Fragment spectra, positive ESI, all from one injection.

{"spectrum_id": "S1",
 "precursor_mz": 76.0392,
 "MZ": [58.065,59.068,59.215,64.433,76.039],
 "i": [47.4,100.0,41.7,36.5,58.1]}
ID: Tentative composition C2H6NO2+. Some main peaks are unassigned, so the spectrum may be mixed. Eluted at 628 s. CE 50.

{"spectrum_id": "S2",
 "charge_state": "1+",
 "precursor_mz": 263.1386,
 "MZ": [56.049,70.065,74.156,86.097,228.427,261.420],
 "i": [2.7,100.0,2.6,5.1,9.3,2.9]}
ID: Tentative composition C14H19N2O3+. Possibly formed in the source. Eluted at 629 s. CE 50.
Annotated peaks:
86.097 = C5H12N+ (loss of C9H7NO3)
70.065 = C4H8N+ (loss of C10H11NO3)

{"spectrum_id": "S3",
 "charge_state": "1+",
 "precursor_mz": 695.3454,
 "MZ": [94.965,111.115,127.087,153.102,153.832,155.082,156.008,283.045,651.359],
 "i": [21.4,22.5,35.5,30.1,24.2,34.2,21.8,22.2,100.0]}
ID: Tentative composition C28H51N6O14+. This ion alone may not settle the call. Eluted at 628 s. CE 50.

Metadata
Sample origin: Escherichia coli
Instrument: Thermo Orbitrap Exploris 240
Run details: material: culture supernatant; dose: 4x MIC; time: 4 h; strain: clinical isolate
Title: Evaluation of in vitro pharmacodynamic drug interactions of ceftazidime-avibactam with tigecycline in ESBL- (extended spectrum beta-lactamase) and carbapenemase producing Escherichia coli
